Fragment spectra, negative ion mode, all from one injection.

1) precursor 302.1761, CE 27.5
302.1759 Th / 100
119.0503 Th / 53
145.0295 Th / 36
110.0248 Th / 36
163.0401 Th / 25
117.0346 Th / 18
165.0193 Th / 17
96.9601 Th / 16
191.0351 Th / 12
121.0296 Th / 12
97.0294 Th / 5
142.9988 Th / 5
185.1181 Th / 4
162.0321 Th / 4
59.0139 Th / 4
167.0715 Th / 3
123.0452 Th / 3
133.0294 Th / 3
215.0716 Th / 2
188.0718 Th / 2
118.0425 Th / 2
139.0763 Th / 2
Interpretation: Formula candidates: C18H24NO3- (70% of fragment height). If right, neutral C18H25NO3, [M-H]-. Under C18H24NO3-: assigned ions: 215.0716 C13H11O3-, 185.1181 C10H17O3-, 167.0715 C9H11O3-, 163.0401 C9H7O3-, 145.0295 C9H5O2-, 133.0294 C8H5O2-, 123.0452 C7H7O2-, 121.0296 C7H5O2-, 119.0503 C8H7O-, 117.0346 C8H5O-, 110.0248 C5H4NO2-, 97.0294 C5H5O2-, 59.0139 C2H3O2-. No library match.

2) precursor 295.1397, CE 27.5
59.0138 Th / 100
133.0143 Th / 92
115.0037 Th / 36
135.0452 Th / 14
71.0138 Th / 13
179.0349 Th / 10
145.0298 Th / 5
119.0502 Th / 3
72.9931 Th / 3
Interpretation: By mass alone: 71.0138 C3H3O2-, 59.0138 C2H3O2-. No confident formula. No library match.

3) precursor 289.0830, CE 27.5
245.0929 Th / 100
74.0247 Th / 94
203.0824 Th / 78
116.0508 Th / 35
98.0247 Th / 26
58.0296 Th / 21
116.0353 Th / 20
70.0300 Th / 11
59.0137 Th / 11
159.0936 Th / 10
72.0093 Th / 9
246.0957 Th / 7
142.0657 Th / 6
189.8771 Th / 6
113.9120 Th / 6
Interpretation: Ion C14H13N2O5-, likely [M-H]- of C14H14N2O5; structure open. Likely class: Carboxylic acids and derivatives. (p = 1.00).
Peak formulas, by exact mass: 58.0296 = C2H4NO-; 59.0137 = C2H3O2-; 70.0300 = C3H4NO-; 72.0093 = C2H2NO2-; 74.0247 = C2H4NO2-; 98.0247 = C4H4NO2-; 116.0353 = C4H6NO3-; 116.0508 = C8H6N-; 142.0657 = C10H8N-; 159.0936 = C10H11N2-; 203.0824 = C11H11N2O2- (C3H2O3 lost)
Ranked candidates for C14H14N2O5 [M-H]-: Malonyltryptophan, O=C(O)CC(=O)NC(Cc1c[nH]c2ccccc12)C(=O)O 16%; none of these 84%

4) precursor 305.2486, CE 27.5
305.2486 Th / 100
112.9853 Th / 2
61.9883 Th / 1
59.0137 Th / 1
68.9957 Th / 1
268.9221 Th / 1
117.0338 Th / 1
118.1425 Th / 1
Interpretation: Tentative composition C20H33O2-.

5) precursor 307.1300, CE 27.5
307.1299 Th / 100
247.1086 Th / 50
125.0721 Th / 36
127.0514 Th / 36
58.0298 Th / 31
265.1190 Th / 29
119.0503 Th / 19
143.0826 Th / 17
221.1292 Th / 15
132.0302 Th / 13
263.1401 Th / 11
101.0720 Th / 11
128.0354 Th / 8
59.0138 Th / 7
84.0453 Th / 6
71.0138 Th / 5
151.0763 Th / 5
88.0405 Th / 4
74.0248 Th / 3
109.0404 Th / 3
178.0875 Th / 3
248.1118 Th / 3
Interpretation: Ion formula C15H19N2O5-; adduct and structure open. (p = 1.00).
Peak formulas, by exact mass: 58.0298 = C2H4NO-; 59.0138 = C2H3O2-; 71.0138 = C3H3O2-; 74.0248 = C2H4NO2-; 84.0453 = C4H6NO-; 88.0405 = C3H6NO2-; 101.0720 = C4H9N2O-; 109.0404 = C5H5N2O-; 119.0503 = C8H7O-; 125.0721 = C6H9N2O-; 127.0514 = C5H7N2O2-; 128.0354 = C5H6NO3-; 132.0302 = C4H6NO4-; 143.0826 = C6H11N2O2-; 151.0763 = C9H11O2-; 178.0875 = C10H12NO2-; 263.1401 = C14H19N2O3- (CO2 lost); 307.1299 = C15H19N2O5- precursor

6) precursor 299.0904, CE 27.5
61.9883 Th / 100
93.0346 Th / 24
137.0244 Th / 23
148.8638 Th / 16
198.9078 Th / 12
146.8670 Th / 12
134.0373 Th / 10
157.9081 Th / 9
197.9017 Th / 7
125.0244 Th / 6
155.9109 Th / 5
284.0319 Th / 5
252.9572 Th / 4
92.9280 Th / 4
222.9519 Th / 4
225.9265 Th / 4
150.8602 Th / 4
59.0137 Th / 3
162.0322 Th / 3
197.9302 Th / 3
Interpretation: By mass alone: 137.0244 C7H5O3-, 125.0244 C6H5O3-, 93.0346 C6H5O-. Commonly read as 137.0244 (hydroxybenzoate), 93.0346 (phenolate), though other structures fit. No confident formula. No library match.

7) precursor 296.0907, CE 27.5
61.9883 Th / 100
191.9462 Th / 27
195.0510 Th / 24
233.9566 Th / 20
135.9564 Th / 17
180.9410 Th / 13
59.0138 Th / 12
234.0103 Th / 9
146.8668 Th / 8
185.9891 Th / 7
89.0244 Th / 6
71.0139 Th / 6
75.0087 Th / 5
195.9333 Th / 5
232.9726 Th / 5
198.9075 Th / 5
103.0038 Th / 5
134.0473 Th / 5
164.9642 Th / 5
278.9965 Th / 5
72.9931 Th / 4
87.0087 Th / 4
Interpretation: By mass alone: 103.0038 C3H3O4-, 89.0244 C3H5O3-, 75.0087 C2H3O3-, 71.0139 C3H3O2-, 59.0138 C2H3O2-. Formula candidates: C10H19NO7P- (34% of fragment height). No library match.

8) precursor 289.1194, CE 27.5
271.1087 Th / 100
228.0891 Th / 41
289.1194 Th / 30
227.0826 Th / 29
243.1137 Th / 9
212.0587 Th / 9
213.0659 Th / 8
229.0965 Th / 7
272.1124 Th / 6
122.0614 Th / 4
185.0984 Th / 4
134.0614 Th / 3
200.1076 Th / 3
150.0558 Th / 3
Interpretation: Ion formula C15H17N2O4-; adduct and structure open.

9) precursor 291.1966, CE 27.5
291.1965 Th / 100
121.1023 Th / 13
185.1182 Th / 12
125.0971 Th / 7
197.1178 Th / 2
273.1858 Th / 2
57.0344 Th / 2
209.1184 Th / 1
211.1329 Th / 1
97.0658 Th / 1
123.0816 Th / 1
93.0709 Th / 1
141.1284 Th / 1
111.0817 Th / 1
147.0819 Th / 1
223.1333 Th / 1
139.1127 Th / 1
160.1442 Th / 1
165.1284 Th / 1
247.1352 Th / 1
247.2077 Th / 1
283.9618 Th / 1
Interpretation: Likely the lipid FA 18:4;O (C18H28O3, [M-H]-). (p = 0.82).
Peak formulas, by exact mass: 57.0344 = C3H5O-; 93.0709 = C7H9-; 97.0658 = C6H9O-; 111.0817 = C7H11O-; 121.1023 = C9H13-; 123.0816 = C8H11O-; 125.0971 = C8H13O-; 141.1284 = C9H17O-; 147.0819 = C10H11O-; 185.1182 = C10H17O3-; 209.1184 = C12H17O3- (C6H10 lost); 291.1965 = C18H27O3- precursor

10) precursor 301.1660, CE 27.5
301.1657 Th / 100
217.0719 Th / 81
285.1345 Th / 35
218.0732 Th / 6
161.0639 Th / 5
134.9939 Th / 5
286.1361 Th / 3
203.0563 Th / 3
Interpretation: Formula candidates: C15H25O6- (61% of fragment height). If right, neutral C15H26O6, [M-H]-. Under C15H25O6-: peaks explained: 285.1345 C14H21O6-, 217.0719 C9H13O6-, 134.9939 C3H3O6-. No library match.

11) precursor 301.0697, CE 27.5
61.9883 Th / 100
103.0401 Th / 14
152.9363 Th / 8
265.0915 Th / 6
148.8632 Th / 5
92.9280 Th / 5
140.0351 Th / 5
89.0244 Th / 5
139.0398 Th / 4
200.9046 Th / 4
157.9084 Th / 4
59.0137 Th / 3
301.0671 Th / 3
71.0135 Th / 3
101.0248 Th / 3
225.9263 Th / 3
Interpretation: By mass alone: 103.0401 C4H7O3-, 89.0244 C3H5O3-. No confident formula. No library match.

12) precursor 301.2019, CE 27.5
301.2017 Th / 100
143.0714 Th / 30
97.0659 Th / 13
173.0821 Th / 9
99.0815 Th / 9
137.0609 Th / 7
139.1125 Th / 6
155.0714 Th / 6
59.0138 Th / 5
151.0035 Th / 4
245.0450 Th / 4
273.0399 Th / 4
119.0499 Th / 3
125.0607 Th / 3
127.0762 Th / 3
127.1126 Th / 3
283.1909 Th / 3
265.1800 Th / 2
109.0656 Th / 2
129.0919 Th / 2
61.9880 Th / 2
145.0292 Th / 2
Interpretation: Likely the lipid FA 16:1;O3 (C16H30O5, [M-H]-). (p = 0.75).
Peak formulas, by exact mass: 59.0138 = C2H3O2-; 97.0659 = C6H9O-; 99.0815 = C6H11O-; 109.0656 = C7H9O-; 119.0499 = C8H7O-; 125.0607 = C7H9O2-; 127.0762 = C7H11O2-; 127.1126 = C8H15O-; 129.0919 = C7H13O2-; 137.0609 = C8H9O2-; 139.1125 = C9H15O-; 143.0714 = C7H11O3-; 155.0714 = C8H11O3-; 173.0821 = C8H13O4-; 301.2017 = C16H29O5- precursor

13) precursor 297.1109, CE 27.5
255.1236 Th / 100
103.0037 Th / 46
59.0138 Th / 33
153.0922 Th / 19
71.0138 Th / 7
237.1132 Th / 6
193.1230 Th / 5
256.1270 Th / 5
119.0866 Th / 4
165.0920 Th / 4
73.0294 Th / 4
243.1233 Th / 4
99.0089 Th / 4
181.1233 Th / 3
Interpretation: By mass alone: 103.0037 C3H3O4-, 71.0138 C3H3O2-, 59.0138 C2H3O2-. No confident formula. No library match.

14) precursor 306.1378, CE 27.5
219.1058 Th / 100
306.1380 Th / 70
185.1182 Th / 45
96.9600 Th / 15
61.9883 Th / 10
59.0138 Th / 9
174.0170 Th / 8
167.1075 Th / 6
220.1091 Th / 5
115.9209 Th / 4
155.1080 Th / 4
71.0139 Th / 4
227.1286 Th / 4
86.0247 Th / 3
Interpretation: Tentative composition C13H24NO5S-. (p = 0.58).
Peak formulas, by exact mass: 59.0138 = C2H3O2-; 71.0139 = C3H3O2-; 96.9600 = HO4S-; 155.1080 = C9H15O2-; 167.1075 = C10H15O2-; 185.1182 = C10H17O3-; 219.1058 = C10H19O3S- (C3H5NO2 lost); 306.1380 = C13H24NO5S- precursor

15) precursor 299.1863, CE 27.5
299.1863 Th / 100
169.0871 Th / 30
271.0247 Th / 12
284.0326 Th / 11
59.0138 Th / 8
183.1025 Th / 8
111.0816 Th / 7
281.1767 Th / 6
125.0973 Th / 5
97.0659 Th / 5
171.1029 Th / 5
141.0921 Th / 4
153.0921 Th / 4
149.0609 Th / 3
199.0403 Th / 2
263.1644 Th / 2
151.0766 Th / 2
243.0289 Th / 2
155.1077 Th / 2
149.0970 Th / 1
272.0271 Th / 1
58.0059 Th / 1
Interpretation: A weak lead: FA 16:2;O3, C16H28O5, [M-H]-. (p = 0.69).
Peak formulas, by exact mass: 59.0138 = C2H3O2-; 97.0659 = C6H9O-; 111.0816 = C7H11O-; 125.0973 = C8H13O-; 141.0921 = C8H13O2-; 149.0609 = C9H9O2-; 149.0970 = C10H13O-; 151.0766 = C9H11O2-; 153.0921 = C9H13O2-; 155.1077 = C9H15O2-; 169.0871 = C9H13O3-; 171.1029 = C9H15O3-; 183.1025 = C10H15O3-; 281.1767 = C16H25O4- (H2O lost); 299.1863 = C16H27O5- precursor

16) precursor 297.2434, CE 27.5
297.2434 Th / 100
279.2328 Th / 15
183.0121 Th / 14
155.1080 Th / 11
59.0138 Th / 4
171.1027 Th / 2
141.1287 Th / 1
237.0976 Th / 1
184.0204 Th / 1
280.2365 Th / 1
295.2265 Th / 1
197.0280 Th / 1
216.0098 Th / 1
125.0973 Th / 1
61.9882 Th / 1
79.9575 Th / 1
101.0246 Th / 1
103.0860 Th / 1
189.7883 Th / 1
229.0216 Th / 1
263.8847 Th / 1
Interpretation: Losses from the precursor: H2O to 279.2328. By mass alone: 155.1080 C9H15O2-, 141.1287 C9H17O-, 125.0973 C8H13O-, 59.0138 C2H3O2-. No confident formula. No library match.

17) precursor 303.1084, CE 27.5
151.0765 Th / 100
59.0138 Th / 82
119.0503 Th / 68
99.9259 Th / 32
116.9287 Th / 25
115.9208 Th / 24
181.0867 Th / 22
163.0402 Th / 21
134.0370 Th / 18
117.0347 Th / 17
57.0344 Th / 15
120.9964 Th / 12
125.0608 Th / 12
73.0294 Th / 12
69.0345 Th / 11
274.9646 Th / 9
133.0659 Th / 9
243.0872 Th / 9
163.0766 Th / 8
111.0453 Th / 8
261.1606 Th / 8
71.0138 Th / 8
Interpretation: Tentative composition C13H19O8-. (p = 0.88).
Peak formulas, by exact mass: 57.0344 = C3H5O-; 59.0138 = C2H3O2-; 69.0345 = C4H5O-; 71.0138 = C3H3O2-; 73.0294 = C3H5O2-; 111.0453 = C6H7O2-; 117.0347 = C8H5O-; 119.0503 = C8H7O-; 125.0608 = C7H9O2-; 133.0659 = C9H9O-; 134.0370 = C8H6O2-•; 151.0765 = C9H11O2-; 163.0402 = C9H7O3-; 163.0766 = C10H11O2-; 181.0867 = C10H13O3-; 243.0872 = C11H15O6- (C2H4O2 lost)

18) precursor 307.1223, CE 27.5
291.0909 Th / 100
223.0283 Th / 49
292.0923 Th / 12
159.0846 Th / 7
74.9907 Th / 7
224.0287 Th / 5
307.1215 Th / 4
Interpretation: Formula candidates: C13H23O6S- (66% of fragment height); C16H20ClN2O2- (56% of fragment height). If right, neutral C13H24O6S, [M-H]-. Under C13H23O6S-: peaks explained: 291.0909 C12H19O6S-, 223.0283 C7H11O6S-, 159.0846 C8H15OS-, 74.9907 C2H3OS-. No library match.

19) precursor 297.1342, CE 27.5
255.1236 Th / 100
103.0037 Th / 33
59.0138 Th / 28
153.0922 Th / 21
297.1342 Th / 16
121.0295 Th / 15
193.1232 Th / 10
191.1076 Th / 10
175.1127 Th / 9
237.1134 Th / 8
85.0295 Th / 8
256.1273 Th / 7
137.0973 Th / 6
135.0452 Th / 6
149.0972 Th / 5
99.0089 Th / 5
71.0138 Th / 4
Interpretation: Ion C15H21O6-, likely [M-H]- of C15H22O6; structure open. (p = 0.95).
Peak formulas, by exact mass: 59.0138 = C2H3O2-; 71.0138 = C3H3O2-; 85.0295 = C4H5O2-; 99.0089 = C4H3O3-; 103.0037 = C3H3O4-; 121.0295 = C7H5O2-; 135.0452 = C8H7O2-; 137.0973 = C9H13O-; 149.0972 = C10H13O-; 153.0922 = C9H13O2-; 175.1127 = C12H15O-; 191.1076 = C12H15O2-; 193.1232 = C12H17O2-; 237.1134 = C13H17O4- (C2H4O2 lost); 297.1342 = C15H21O6- precursor

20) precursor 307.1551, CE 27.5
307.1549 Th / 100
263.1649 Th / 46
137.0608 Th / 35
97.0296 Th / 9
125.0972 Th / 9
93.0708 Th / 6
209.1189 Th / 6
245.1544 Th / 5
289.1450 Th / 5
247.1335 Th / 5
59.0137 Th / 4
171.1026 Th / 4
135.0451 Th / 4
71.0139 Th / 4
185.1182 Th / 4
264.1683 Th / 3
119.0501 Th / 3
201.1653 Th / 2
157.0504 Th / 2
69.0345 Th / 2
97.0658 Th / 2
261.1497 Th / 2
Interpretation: Ion C17H23O5-, likely [M-H]- of C17H24O5; structure open. (p = 0.98).
Peak formulas, by exact mass: 59.0137 = C2H3O2-; 71.0139 = C3H3O2-; 93.0708 = C7H9-; 97.0296 = C5H5O2-; 119.0501 = C8H7O-; 125.0972 = C8H13O-; 135.0451 = C8H7O2-; 137.0608 = C8H9O2-; 157.0504 = C7H9O4-; 171.1026 = C9H15O3-; 185.1182 = C10H17O3-; 201.1653 = C15H21-; 209.1189 = C12H17O3- (C5H6O2 lost); 289.1450 = C17H21O4- (H2O lost); 307.1549 = C17H23O5- precursor

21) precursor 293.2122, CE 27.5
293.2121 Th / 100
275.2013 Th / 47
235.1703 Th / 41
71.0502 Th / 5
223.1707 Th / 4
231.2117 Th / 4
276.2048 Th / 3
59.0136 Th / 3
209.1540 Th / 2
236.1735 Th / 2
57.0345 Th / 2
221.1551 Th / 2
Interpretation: Ion formula C18H29O3-; adduct and structure open.

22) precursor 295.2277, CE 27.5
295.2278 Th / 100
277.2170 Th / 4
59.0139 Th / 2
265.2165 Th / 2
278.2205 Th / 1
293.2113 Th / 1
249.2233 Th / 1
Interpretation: Ion formula C18H31O3-; adduct and structure open.

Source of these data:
Study organism: Sedum alfredii
Instrument: Q Exactive
Title: Reference metabolome of Sedum alfredii, several tissues, redundant spectra removed
